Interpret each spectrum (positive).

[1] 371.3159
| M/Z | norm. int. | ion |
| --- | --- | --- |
| 371.317 | 53.1 | precursor |
| 354.202 | 10.0 |  |
| 259.194 | 4.3 |  |
| 259.187 | 20.8 |  |
| 241.176 | 8.3 |  |
| 147.063 | 39.9 |  |
| 129.056 | 100.0 | C6H9O3+ |
| 111.044 | 38.5 | C6H7O2+ |
| 101.062 | 26.8 |  |
| 100.111 | 10.7 |  |
| 83.051 | 4.9 |  |
| 59.067 | 4.1 |  |
| 59.062 | 10.1 |  |
| 57.070 | 10.1 | C4H9+ |
| 55.064 | 17.8 |  |
Annotation: Ion C22H43O4+, likely [M+H]+ of C22H42O4; structure open. Likely class: Fatty Acyls. This scan alone may not settle the call. (p = 0.90). Elutes at 247 s.
Structure candidates for C22H42O4 [M+H]+, most likely first: 30% Dioctyl adipate, CCCCCCCCOC(=O)CCCCC(=O)OCCCCCCCC; 24% Di(2-ethylhexyl) adipate, CCCCC(CC)COC(=O)CCCCC(=O)OCC(CC)CCCC; 46% other

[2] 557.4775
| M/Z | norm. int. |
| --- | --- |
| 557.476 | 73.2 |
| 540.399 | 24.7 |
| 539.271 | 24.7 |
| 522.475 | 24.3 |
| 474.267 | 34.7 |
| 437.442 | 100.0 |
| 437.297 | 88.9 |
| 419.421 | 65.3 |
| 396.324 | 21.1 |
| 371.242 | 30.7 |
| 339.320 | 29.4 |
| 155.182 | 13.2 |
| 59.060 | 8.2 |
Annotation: Tentative composition C33H65O6+. Another ion of the same compound would help confirm this. Elutes at 245 s.

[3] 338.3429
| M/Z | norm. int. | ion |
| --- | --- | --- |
| 338.341 | 100.0 | precursor |
| 321.273 | 4.4 |  |
| 321.232 | 3.5 |  |
| 296.190 | 3.9 |  |
| 296.160 | 11.2 |  |
| 280.095 | 3.3 |  |
| 256.263 | 50.0 | C16H34NO+ loss of C6H10 |
| 255.990 | 3.1 |  |
| 255.192 | 3.1 |  |
| 255.150 | 7.8 |  |
| 254.180 | 12.4 |  |
| 239.160 | 3.8 |  |
| 239.140 | 19.6 |  |
| 237.125 | 6.0 |  |
| 212.138 | 4.7 |  |
| 197.134 | 3.4 |  |
| 154.088 | 4.0 |  |
| 127.085 | 6.4 |  |
| 101.061 | 4.9 |  |
| 100.113 | 40.6 | C6H14N+ |
| 84.083 | 4.6 |  |
| 83.088 | 5.3 |  |
Annotation: Tentative composition C22H44NO+. (p = 0.77). Elutes at 245 s.

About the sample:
Source: Homo sapiens
Sample metadata: clinical group: healthy control; treatment: rest; method: reversed-phase LC-MS, positive mode, QTOF; material: plasma
Dataset: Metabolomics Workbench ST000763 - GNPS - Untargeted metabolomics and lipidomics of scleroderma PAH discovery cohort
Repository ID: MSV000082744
